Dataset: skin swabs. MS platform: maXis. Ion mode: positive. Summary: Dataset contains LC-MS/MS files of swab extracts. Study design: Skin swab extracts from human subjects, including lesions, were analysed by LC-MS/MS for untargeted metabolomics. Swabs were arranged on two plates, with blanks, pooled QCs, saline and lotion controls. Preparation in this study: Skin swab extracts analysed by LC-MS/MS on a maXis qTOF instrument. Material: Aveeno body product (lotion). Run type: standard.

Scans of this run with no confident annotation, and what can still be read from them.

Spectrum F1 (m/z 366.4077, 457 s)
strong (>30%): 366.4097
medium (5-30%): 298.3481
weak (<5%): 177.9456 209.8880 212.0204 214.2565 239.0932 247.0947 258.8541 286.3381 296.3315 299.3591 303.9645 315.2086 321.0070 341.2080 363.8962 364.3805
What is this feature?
Best ion formula, uncertain: C25H52N+. This scan alone may not settle the call.

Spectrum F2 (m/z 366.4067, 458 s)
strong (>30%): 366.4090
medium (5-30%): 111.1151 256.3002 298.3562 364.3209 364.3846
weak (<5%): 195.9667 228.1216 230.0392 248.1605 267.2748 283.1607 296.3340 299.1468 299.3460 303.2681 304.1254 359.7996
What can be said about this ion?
Best ion formula, uncertain: C25H52N+. This scan alone may not settle the call.

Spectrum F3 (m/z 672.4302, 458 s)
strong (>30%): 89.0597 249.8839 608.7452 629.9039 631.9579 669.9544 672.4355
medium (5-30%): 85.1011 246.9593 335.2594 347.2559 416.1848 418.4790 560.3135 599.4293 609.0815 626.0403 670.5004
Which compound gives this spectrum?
Low-mass fragments fit 89.0597 C4H9O2+, 85.1011 C6H13+. Commonly read as 89.0597 (polyethylene glycol unit), though other structures fit.

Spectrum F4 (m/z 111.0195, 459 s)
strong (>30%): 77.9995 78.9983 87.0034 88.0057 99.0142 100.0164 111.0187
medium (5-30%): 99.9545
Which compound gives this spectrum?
Best ion formula, uncertain: C2H8O3P+. This scan alone may not settle the call. Some main peaks are unassigned, so the spectrum may be mixed.

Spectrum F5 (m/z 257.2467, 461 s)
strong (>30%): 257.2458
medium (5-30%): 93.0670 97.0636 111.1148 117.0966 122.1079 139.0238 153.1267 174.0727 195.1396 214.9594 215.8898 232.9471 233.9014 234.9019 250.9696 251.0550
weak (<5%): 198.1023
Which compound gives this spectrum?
Best ion formula, uncertain: C16H33O2+. This scan alone may not settle the call.

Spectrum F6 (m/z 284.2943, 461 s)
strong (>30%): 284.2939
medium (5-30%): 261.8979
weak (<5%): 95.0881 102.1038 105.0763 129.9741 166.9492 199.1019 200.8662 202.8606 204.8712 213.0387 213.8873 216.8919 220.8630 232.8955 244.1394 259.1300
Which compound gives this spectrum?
Best ion formula, uncertain: C18H38NO+.

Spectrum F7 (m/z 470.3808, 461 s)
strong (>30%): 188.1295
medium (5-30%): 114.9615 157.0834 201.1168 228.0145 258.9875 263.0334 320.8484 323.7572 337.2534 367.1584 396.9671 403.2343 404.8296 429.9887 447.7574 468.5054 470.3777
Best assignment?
Ion formula C27H52NO5+; adduct and structure open. This scan alone may not settle the call. Some main peaks are unassigned, so the spectrum may be mixed.

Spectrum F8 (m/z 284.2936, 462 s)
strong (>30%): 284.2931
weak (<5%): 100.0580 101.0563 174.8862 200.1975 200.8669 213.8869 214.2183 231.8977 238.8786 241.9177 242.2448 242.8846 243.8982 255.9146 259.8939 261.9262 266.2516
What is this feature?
Best ion formula, uncertain: C18H38NO+. This scan alone may not settle the call.

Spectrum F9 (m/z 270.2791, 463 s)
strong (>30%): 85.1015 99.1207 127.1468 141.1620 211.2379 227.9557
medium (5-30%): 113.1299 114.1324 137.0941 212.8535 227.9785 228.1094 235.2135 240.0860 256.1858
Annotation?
Best ion formula, uncertain: C17H36NO+.

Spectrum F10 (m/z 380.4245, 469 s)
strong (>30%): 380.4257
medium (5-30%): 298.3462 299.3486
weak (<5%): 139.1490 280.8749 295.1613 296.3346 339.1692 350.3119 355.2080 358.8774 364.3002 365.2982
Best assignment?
Best ion formula, uncertain: C26H54N+.
Peaks: 380.4257 precursor; 298.3462 C20H44N+; 139.1490 C10H19+
Possible structures (probability): cyclohexyl-dimethyl-octadecylazanium, CCCCCCCCCCCCCCCCCC[N+](C)(C)C1CCCCC1 as [M]+ 0.07; N-icosylcyclohexanamine, CCCCCCCCCCCCCCCCCCCCNC1CCCCC1 as [M+H]+ 0.04; something else 0.89

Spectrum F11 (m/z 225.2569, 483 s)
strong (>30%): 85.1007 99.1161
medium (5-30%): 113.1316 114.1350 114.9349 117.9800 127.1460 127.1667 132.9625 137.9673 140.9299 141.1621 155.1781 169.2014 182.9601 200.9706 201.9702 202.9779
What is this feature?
Ion formula C16H33+; adduct and structure open. This scan alone may not settle the call.
Peaks: 155.1781 C11H23+; 141.1621 C10H21+; 113.1316 C8H17+; 99.1161 C7H15+; 85.1007 C6H13+

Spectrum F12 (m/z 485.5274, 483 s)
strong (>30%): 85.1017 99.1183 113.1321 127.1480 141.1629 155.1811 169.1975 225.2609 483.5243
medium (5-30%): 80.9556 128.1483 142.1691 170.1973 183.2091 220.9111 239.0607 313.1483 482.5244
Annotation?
Low-mass fragments fit 155.1811 C11H23+, 141.1629 C10H21+, 127.1480 C9H19+, 113.1321 C8H17+, 99.1183 C7H15+, 85.1017 C6H13+.

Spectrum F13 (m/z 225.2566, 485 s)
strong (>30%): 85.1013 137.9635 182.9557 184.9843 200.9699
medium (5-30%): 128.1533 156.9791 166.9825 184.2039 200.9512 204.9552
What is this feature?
Ion formula C16H33+; adduct and structure open. This scan alone may not settle the call. Some main peaks are unassigned, so the spectrum may be mixed.

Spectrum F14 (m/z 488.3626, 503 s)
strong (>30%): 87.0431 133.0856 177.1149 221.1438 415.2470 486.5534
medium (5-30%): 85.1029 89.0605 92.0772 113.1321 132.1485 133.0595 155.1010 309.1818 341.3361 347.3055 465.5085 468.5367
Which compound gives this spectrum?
Low-mass fragments fit 132.1485 C6H18N3+, 113.1321 C8H17+, 89.0605 C4H9O2+, 87.0431 C4H7O2+, 85.1029 C6H13+. Commonly read as 89.0605 (polyethylene glycol unit), though other structures fit.

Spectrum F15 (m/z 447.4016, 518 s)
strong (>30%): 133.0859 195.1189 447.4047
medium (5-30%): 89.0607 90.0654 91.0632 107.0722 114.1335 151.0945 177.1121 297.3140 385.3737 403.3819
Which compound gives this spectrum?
Ion C26H55O5+, likely [M+H]+ of C26H54O5; structure open.
Peaks: 447.4047 precursor; 403.3819 C24H51O4+; 297.3140 C20H41O+; 151.0945 C6H15O4+
Possible structures for C26H54O5 [M+H]+ (probability): 2-[2-[2-(2-octadecoxyethoxy)ethoxy]ethoxy]ethanol, CCCCCCCCCCCCCCCCCCOCCOCCOCCOCCO 0.49; something else 0.51

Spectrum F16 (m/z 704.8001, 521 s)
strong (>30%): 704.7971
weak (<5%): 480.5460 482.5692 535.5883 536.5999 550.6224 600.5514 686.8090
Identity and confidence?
Best ion formula, uncertain: C49H102N+.

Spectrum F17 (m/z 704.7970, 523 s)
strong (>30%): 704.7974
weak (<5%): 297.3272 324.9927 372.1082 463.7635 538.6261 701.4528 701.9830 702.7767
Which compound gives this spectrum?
Best ion formula, uncertain: C49H102N+. This scan alone may not settle the call.

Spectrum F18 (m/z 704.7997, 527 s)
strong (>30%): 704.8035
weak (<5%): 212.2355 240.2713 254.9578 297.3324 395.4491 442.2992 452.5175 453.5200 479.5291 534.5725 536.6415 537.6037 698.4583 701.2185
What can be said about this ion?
Best ion formula, uncertain: C49H102N+. This scan alone may not settle the call.

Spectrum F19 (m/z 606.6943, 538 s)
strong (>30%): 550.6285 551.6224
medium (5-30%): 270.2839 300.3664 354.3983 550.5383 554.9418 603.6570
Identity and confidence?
Best ion formula, uncertain: C42H88N+. This scan alone may not settle the call.
Peaks: 550.6285 C38H80N+

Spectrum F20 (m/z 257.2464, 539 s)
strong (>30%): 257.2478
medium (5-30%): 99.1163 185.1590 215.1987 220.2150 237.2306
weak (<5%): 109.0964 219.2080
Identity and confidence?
Ion formula C16H33O2+; adduct and structure open. This scan alone may not settle the call.

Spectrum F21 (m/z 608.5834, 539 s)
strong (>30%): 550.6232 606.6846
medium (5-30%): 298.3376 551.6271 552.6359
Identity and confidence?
Likely inorganic or metal-containing ion.

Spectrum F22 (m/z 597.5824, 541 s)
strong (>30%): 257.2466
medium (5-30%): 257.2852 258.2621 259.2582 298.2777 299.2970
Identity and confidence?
Best ion formula, uncertain: C38H77O4+.
Peaks: 299.2970 C19H39O2+; 257.2852 C17H37O+; 257.2466 C16H33O2+

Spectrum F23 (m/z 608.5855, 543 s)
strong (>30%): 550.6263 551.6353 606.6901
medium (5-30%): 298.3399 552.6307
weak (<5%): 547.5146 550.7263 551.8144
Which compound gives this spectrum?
Likely inorganic or metal-containing ion.

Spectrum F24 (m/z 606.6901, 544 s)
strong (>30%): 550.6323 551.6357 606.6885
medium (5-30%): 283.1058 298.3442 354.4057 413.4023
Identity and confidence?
Best ion formula, uncertain: C42H88N+.
Peaks: 606.6885 precursor; 550.6323 C38H80N+; 354.4057 C24H52N+; 298.3442 C20H44N+
Possible structures for C42H88N [M]+ (probability): ethyl-(2-methylpropyl)-dioctadecylazanium, CCCCCCCCCCCCCCCCCC[N+](CC)(CCCCCCCCCCCCCCCCCC)CC(C)C 0.14; something else 0.86

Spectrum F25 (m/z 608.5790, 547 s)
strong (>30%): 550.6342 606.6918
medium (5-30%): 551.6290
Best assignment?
Likely inorganic or metal-containing ion.
